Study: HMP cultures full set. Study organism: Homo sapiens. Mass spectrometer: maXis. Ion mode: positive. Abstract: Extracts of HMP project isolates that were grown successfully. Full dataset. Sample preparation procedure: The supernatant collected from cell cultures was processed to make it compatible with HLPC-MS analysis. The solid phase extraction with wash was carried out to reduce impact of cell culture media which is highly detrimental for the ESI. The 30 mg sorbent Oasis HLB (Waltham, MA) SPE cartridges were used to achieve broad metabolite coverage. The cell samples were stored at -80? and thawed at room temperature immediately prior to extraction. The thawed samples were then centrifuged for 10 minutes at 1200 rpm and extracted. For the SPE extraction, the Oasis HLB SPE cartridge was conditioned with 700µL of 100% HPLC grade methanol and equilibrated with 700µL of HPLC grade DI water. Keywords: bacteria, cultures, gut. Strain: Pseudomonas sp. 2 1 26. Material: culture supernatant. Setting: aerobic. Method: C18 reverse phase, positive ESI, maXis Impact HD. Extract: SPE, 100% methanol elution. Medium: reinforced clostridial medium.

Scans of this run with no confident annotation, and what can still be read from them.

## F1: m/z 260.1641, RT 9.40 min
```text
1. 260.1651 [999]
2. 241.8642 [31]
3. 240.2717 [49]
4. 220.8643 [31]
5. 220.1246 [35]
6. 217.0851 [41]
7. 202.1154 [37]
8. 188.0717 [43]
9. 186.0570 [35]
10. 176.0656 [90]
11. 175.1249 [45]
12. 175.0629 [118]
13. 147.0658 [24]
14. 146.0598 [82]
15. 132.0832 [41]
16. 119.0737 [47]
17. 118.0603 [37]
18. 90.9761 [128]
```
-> Tentative composition C16H22NO2+.

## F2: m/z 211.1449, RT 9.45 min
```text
1. 211.1440 [999] [C11H19N2O2+ (precursor)]
2. 194.1165 [46] [C11H16NO2+ loss of NH3]
3. 193.1010 [70]
4. 183.1658 [122]
5. 168.0662 [72]
6. 155.1182 [84] [C8H15N2O+ loss of C3H4O]
7. 154.0739 [58] [C7H10N2O2+•]
8. 140.0723 [55]
9. 138.1282 [67] [C9H16N+ loss of C2H3NO2]
10. 114.0845 [78]
11. 98.0578 [58]
12. 86.0963 [405] [C5H12N+]
13. 82.9430 [78]
```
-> C11H19N2O2+; most likely C11H18N2O2 as [M+H]+. No structure assigned. A better scan would help confirm this.
Ranked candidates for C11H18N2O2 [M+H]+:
  Cyclo(proline-leucine), CC(C)CC1NC(=O)C2CCCN2C1=O (31%)
  not listed (69%)

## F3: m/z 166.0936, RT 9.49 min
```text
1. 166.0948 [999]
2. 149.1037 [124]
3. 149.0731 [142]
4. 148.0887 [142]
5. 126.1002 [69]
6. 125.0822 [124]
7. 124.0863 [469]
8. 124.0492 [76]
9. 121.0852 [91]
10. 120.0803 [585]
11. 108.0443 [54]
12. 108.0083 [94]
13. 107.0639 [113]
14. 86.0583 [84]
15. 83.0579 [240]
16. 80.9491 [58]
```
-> Small ions: 124.0863 C6H10N3+.

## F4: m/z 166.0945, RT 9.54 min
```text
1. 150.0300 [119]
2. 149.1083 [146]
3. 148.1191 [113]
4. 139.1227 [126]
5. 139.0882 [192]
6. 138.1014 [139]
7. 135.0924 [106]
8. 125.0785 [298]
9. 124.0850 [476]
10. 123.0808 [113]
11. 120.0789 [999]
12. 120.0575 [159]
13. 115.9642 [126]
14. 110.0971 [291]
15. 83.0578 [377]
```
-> No annotation.

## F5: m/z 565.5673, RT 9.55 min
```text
1. 565.5688 [501] [C36H73N2O2+ (precursor)]
2. 328.3413 [43]
3. 327.3369 [290] [C20H43N2O+]
4. 311.3139 [177]
5. 310.3113 [801] [C20H40NO+]
6. 309.3284 [244]
7. 300.3119 [47]
8. 299.3069 [287]
9. 283.2835 [164]
10. 282.2799 [999] [C18H36NO+]
11. 281.2951 [203] [C18H37N2+]
```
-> Likely N-[2-(hexadecanoylamino)ethyl]octadecanamide, CCCCCCCCCCCCCCCCCC(=O)NCCNC(=O)CCCCCCCCCCCCCCC or a close isomer (C36H72N2O2, [M+H]+).
Ranked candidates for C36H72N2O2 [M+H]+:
  N-[2-(hexadecanoylamino)ethyl]octadecanamide, CCCCCCCCCCCCCCCCCC(=O)NCCNC(=O)CCCCCCCCCCCCCCC (73%)
  not listed (27%)

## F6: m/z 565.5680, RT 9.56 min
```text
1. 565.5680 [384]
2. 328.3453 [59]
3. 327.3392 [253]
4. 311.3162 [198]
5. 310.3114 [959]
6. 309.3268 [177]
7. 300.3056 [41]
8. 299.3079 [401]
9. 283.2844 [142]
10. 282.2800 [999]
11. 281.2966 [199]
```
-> Composition C36H73N2O2+; not identified further. A better scan would help confirm this.

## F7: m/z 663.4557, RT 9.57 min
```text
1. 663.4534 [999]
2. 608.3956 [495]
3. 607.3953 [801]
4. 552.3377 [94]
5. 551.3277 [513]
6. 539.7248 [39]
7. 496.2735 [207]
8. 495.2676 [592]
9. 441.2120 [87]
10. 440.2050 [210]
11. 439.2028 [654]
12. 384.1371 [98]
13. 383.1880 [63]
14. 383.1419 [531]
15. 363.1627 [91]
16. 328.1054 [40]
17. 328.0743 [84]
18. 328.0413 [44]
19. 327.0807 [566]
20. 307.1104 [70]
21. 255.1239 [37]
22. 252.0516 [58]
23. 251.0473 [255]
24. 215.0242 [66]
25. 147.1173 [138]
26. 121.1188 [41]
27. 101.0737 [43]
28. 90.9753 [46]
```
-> [M+H]+ of C42H63O4P, probably Tris(2,4-di-tert-butylphenyl)phosphate, CC(C)(C)c1ccc(OP(=O)(Oc2ccc(C(C)(C)C)cc2C(C)(C)C)Oc2ccc(C(C)(C)C)cc2C(C)(C)C)c(C(C)(C)C)c1.

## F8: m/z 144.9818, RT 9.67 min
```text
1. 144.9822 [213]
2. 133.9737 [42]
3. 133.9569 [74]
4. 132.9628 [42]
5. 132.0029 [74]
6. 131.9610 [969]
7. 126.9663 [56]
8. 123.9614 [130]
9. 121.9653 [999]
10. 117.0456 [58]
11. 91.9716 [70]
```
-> Likely inorganic or metal-containing ion.

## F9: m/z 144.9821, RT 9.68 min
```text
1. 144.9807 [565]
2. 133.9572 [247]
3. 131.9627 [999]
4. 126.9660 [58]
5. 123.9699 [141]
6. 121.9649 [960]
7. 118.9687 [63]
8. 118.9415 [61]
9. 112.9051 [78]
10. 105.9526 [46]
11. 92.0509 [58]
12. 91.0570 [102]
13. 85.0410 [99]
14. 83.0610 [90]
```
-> Tentative composition C2H7ClO3P+. A better scan would help confirm this. Much of the strong signal is not assigned to this ion.

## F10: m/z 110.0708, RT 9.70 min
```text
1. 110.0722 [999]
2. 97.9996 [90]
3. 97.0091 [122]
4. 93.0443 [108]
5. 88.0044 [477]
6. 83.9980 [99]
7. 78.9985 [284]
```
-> C5H8N3+; most likely C5H7N3 as [M+H]+. No structure assigned.

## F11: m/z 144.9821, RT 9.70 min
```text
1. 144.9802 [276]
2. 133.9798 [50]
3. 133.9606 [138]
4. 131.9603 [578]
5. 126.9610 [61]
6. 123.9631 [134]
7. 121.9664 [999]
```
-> Likely inorganic or metal-containing ion.

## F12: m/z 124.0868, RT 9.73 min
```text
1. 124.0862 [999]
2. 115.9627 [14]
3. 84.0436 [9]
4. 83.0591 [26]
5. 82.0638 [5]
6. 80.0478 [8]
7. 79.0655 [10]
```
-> Tentative composition C6H10N3+.

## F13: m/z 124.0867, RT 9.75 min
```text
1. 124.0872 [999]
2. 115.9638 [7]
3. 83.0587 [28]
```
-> Composition C6H10N3+; not identified further. A better scan would help confirm this.

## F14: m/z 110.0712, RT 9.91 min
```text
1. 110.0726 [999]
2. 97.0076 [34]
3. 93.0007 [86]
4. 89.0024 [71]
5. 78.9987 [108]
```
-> Tentative composition C5H8N3+.

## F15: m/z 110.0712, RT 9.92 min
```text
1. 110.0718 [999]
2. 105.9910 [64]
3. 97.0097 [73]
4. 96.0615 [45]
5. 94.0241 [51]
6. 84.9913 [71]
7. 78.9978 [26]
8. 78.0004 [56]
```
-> Composition C5H8N3+; not identified further. A better scan would help confirm this.

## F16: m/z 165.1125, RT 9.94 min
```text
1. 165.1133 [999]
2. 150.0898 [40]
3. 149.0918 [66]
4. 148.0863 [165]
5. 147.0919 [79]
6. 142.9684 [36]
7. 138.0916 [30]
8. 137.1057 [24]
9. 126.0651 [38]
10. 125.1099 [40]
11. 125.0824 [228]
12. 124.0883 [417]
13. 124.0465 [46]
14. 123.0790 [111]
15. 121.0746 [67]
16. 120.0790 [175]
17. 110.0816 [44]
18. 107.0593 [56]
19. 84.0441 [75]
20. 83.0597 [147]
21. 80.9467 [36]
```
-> Mass differences fit NH3 to 148.0863. Small ions: 148.0863 C8H10N3+, 125.0824 C5H9N4+.

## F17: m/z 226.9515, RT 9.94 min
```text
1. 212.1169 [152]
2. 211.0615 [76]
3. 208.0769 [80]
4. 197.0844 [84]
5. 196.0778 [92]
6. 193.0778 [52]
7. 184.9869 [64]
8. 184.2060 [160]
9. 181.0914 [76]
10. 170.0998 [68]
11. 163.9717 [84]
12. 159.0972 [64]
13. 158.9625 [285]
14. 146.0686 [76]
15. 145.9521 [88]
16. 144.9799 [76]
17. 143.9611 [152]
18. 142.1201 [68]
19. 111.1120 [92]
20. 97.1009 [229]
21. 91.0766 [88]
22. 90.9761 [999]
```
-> Reads as salt cluster ion (C3HO4F3Na3+). A better scan would help confirm this.

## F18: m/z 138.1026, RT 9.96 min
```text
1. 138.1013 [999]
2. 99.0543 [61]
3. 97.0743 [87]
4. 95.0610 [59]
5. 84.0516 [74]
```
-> Composition C7H12N3+; not identified further.

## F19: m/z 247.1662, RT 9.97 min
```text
1. 230.1428 [45]
2. 229.1359 [44]
3. 189.1115 [104]
4. 148.0883 [57]
5. 124.0859 [999] [C6H10N3+]
```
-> Composition C12H19N6+; not identified further. A better scan would help confirm this.

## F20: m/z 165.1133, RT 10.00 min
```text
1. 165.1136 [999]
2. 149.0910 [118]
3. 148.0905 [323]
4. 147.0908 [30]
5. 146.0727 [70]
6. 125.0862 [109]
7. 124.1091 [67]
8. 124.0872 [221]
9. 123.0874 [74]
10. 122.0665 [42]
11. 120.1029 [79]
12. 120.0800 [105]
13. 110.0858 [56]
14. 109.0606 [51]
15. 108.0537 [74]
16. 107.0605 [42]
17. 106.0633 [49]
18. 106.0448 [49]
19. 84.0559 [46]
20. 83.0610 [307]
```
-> Composition C8H13N4+; not identified further. A better scan would help confirm this.
